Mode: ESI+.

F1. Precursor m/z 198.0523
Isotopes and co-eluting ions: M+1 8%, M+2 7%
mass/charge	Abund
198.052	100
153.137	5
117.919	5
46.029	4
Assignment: Composition C7H13KNO3+; not identified further. Another ion of the same compound would help confirm this. It comes off at 6.9 min. Collision energy 50.

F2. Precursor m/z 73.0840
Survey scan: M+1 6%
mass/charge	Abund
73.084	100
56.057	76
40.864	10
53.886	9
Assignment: Composition C4H10N+; not identified further. The selected precursor is its M+1 isotope peak. It comes off at 6.9 min. Collision energy 50.

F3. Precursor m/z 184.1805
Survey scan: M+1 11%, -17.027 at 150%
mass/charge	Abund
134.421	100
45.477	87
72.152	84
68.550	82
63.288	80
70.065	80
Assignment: Composition C10H22N3+; not identified further. A better scan would help confirm this. Some main peaks are unassigned, so the spectrum may be mixed. It comes off at 6.9 min. Collision energy 50.

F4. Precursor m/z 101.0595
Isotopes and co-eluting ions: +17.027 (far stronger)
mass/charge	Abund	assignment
55.054	100	C4H7+ (loss of CH2O2)
101.060	28	C5H9O2+ precursor
61.879	15
48.355	15
59.049	15	C3H7O+ (loss of C2H2O)
51.436	13
Assignment: Ion C5H9O2+, likely [M+H]+ of C5H8O2; structure open. It comes off at 6.9 min. Collision energy 50.
Structure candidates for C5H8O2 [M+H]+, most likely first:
Acetylacetone, CC(=O)CC(C)=O (28%)
CCC(=O)C(C)=O (6%)
Tiglic acid, CC=C(C)C(=O)O (4%)
3,3-Dimethylacrylic acid, CC(C)=CC(=O)O (4%)
4,4-dimethyloxetan-2-one, CC1(C)CC(=O)O1 (3%)
none of these (55%)

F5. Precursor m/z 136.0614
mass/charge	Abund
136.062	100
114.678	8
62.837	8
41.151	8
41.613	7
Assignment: Composition C5H6N5+; not identified further. A better scan would help confirm this. It comes off at 6.9 min. Collision energy 50.

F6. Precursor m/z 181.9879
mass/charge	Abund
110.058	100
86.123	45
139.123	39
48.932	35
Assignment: Likely inorganic or metal-containing ion. A better scan would help confirm this. The spectrum may be mixed. It comes off at 6.9 min. Collision energy 50.

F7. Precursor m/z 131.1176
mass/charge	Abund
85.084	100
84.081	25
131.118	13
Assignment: Ion C6H15N2O+, likely [M+H]+ of C6H14N2O; structure open. Some main peaks are unassigned, so the spectrum may be mixed. The spectrum may be mixed. It comes off at 6.9 min. Collision energy 50.

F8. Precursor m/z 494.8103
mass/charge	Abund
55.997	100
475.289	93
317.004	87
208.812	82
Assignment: Likely inorganic or metal-containing ion. A better scan would help confirm this. It comes off at 6.9 min. Collision energy 50.

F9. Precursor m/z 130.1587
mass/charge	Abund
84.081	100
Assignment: Best ion formula, uncertain: C8H20N+. Some main peaks are unassigned, so the spectrum may be mixed. The spectrum may be mixed. It comes off at 6.9 min. Collision energy 50.

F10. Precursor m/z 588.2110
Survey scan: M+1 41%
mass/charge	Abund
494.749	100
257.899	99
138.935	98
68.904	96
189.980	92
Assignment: Composition C26H32FN7O6P+; not identified further. A better scan would help confirm this. Some main peaks are unassigned, so the spectrum may be mixed. It comes off at 6.9 min. Collision energy 50.

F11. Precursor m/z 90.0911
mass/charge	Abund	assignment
44.049	100	C2H6N+ (loss of C2H6O)
72.081	72	C4H10N+ (loss of H2O)
90.091	40	C4H12NO+ precursor
68.578	13
Assignment: Ion C4H12NO+, likely [M+H]+ of C4H11NO; structure open. Likely class: Organonitrogen compounds. The spectrum may be mixed. It comes off at 6.9 min. Collision energy 50.
Structure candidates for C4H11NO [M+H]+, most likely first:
Dimethylethanolamine, CN(C)CCO (33%)
2-(ethylamino)ethanol, CCNCCO (27%)
none of these (40%)

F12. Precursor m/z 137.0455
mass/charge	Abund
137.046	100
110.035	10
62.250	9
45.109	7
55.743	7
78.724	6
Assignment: Composition C5H5N4O+; not identified further. A better scan would help confirm this. It comes off at 6.9 min. Collision energy 50.

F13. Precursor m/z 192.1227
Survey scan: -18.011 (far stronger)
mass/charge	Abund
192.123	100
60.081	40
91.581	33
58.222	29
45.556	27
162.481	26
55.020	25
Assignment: Composition C8H18NO4+; not identified further. It comes off at 6.9 min. Collision energy 50.

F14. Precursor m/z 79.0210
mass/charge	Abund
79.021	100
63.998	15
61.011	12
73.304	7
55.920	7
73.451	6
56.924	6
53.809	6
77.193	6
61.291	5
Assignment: [M+H]+ of C2H6OS; probably Dimethyl sulfoxide, C[S+](C)[O-] or a near isomer. It comes off at 6.9 min. Collision energy 50.

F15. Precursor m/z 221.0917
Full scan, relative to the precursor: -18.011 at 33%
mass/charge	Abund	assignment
175.087	100	C10H11N2O+ (loss of CH2O2)
130.065	80	C9H8N+ (loss of C2H5NO3)
158.060	78	C10H8NO+ (loss of CH5NO2)
132.044	71	C8H6NO+ (loss of C3H7NO2)
65.986	44
Assignment: Ion C11H13N2O3+, likely [M+H]+ of C11H12N2O3; structure open. It comes off at 6.9 min. Collision energy 50.
Structure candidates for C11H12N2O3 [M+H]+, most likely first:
Oxindolylalanine, NC(CC1C(=O)Nc2ccccc21)C(=O)O (37%)
2-hydroxy-tryptophan, NC(Cc1c(O)[nH]c2ccccc12)C(=O)O (17%)
none of these (46%)

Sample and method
MS platform: Thermo Orbitrap Exploris 240
Run type: pooled QC
This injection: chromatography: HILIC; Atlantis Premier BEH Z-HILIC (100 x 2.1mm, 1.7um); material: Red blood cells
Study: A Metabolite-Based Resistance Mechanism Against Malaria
